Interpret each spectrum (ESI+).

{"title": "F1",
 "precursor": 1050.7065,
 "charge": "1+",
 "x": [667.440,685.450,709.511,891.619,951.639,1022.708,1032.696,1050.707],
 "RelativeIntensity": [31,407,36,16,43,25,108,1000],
 "ion": ["","","","","C49H87N6O12+ (loss of C5H9NO)","C53H96N7O12+ (loss of CO)","C54H94N7O12+ (loss of H2O)","precursor"]}
Tentatively CCC(C)CCCCCCCCCC1CC(=O)NC(CC(=O)O)C(=O)NC(CC(C)C)C(=O)NC(CC(C)C)C(=O)NC(C(C)C)C(=O)NC(CCC(=O)O)C(=O)NC(CC(C)C)C(=O)NC(CC(C)C)C(=O)O1 or a related isomer (C54H95N7O13, [M+H]+). Observed at 8.9 min.

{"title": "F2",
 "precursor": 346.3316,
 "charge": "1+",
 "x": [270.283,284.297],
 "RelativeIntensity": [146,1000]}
Ion formula probably C20H44NO3+. A better scan would help confirm this. Observed at 6.7 min.

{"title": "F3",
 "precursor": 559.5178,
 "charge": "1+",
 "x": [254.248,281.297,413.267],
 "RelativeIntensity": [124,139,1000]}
Ion formula probably C34H68N2NaO2+. Another ion of the same compound would help confirm this. Much of the strong signal is not assigned to this ion. Observed at 9.3 min.

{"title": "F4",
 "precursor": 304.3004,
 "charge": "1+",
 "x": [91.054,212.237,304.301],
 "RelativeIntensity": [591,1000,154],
 "ion": ["C7H7+","C14H30N+ (loss of C7H8)","precursor"]}
[M]+ of C21H38N: Benzododecinium, CCCCCCCCCCCC[N+](C)(C)Cc1ccccc1, or an isomer much like it. Observed at 7.1 min.
Possible structures for C21H38N [M]+ (probability): Benzododecinium, CCCCCCCCCCCC[N+](C)(C)Cc1ccccc1: 97%; none of these: 3%

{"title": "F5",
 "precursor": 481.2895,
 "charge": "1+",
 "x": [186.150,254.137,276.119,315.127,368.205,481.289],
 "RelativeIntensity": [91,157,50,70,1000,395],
 "ion": ["","C11H21NNaO4+","C13H19NNaO4+","","","precursor"]}
Ion formula probably C23H42N2NaO7+. Observed at 6.9 min.

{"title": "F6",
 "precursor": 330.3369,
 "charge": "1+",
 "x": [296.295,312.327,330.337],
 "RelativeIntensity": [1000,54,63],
 "ion": ["C19H38NO+ (loss of CH6O)","C20H42NO+ (loss of H2O)","precursor"]}
The ion is C20H44NO2+. Observed at 7.4 min.

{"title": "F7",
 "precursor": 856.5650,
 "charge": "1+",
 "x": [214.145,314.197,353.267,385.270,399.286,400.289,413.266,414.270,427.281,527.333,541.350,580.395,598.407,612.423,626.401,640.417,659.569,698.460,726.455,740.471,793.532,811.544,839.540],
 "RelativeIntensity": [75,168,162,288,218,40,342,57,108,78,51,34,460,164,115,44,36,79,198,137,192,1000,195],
 "ion": ["C11H20NO3+","","","","","","","","","","","","","","","","","","","C39H62N7O7+","C43H69N8O6+ (loss of CH5NO2)","C43H71N8O7+ (loss of CH3NO)","C44H71N8O8+ (loss of NH3)"]}
Ion formula probably C44H74N9O8+. Observed at 9.4 min.

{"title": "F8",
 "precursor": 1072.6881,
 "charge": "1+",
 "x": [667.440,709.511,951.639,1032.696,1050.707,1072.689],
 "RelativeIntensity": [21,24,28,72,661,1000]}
The ion is C54H95N7NaO13+. Another ion of the same compound would help confirm this. Observed at 8.9 min.

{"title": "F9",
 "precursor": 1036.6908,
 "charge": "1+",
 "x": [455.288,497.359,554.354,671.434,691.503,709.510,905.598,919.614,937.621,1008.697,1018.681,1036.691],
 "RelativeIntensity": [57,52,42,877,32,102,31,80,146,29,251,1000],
 "ion": ["","","","","","","","","C48H85N6O12+ (loss of C5H9NO)","","C53H92N7O12+ (loss of H2O)","precursor"]}
C53H94N7O13+; most likely C53H93N7O13 as [M+H]+. No structure assigned. Observed at 8.8 min.

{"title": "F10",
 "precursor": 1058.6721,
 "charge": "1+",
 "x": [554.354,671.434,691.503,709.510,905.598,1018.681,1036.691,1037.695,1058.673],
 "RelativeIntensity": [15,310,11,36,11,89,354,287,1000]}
The ion is C53H93N7NaO13+. Another ion of the same compound would help confirm this. Observed at 8.8 min.

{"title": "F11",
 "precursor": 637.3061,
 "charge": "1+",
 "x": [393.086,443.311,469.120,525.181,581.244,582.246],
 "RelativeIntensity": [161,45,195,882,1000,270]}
Ranked ion formulas (unconfirmed): C29H49O15+ (79% of fragment height). The first would be C29H48O15 as [M+H]+. Under C29H49O15+: assigned ions: 581.244 C25H41O15+, 525.181 C21H33O15+, 469.120 C17H25O15+, 393.086 C11H21O15+. Mass differences fit C4H8 to 581.244. Observed at 9.2 min.

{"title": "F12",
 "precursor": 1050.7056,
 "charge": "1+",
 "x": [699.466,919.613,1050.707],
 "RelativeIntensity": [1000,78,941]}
Ion formula probably C54H96N7O13+. A better scan would help confirm this. Observed at 8.0 min.
Possible structures for C54H95N7O13 [M+H]+ (probability): [Ile4,7]Surfactin, CCCCCCCCCCCCC1CC(=O)NC(CCC(=O)O)C(=O)NC(CC(C)C)C(=O)NC(CC(C)C)C(=O)NC(C(C)CC)C(=O)NC(CC(=O)O)C(=O)NC(CC(C)C)C(=O)NC(C(C)CC)C(=O)O1: 6%; Surfactin D, CC(C)CCCCCCCCCCC1CC(=O)NC(CCC(=O)O)C(=O)NC(CC(C)C)C(=O)NC(CC(C)C)C(=O)NC(C(C)C)C(=O)NC(CC(=O)O)C(=O)NC(CC(C)C)C(=O)NC(CC(C)C)C(=O)O1: 4%; none of these: 90%

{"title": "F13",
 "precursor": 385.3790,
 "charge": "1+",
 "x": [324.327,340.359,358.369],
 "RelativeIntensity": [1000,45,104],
 "ion": ["C21H42NO+ (loss of C2H7NO)","C22H46NO+ (loss of CH3NO)","C22H48NO2+ (loss of HCN)"]}
The ion is C23H49N2O2+. Observed at 8.2 min.

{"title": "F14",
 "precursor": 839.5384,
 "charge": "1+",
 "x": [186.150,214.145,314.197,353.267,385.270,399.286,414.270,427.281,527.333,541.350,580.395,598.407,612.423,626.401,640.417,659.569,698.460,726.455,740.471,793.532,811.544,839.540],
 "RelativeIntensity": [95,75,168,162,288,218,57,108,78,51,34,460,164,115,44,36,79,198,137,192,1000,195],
 "ion": ["C10H20NO2+","C11H20NO3+","","","","","C19H36N5O5+","","","","","","","C33H52N7O5+","","","","","C39H62N7O7+ (loss of C5H9NO)","C43H69N8O6+ (loss of CH2O2)","C43H71N8O7+ (loss of CO)","precursor"]}
Ion formula probably C44H71N8O8+. Class: Carboxylic acids and derivatives. Observed at 9.4 min.

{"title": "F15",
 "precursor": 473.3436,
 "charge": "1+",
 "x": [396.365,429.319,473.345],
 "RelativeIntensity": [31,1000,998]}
Ion formula probably C24H50NaO7+. Observed at 8.5 min.
Possible structures for C24H50O7 [M+Na]+ (probability): Hexaethylene glycol monododecyl ether, CCCCCCCCCCCCOCCOCCOCCOCCOCCOCCO: 26%; none of these: 74%

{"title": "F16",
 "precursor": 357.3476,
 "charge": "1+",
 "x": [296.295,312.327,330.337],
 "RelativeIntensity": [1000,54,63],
 "ion": ["C19H38NO+ (loss of C2H7NO)","C20H42NO+ (loss of CH3NO)","C20H44NO2+ (loss of HCN)"]}
The ion is C21H45N2O2+. Observed at 7.4 min.

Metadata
Source: Bacillus
MS platform: Waters Vion IMS QTof
Run details: material: fermentation broth supernatant; strain: Bacillus phylogenetic group B2; extract: ethyl acetate; chromatography: Reversed phase; ACQUITY UPLC BEH C18 (50 x 2.1mm,1.7um)
Data set: Metabolomics and Molecular Networking-Guided Screening of Bacillus-Derived Bioactive Compounds Against a Highly Lethal Vibrio Species
Accession: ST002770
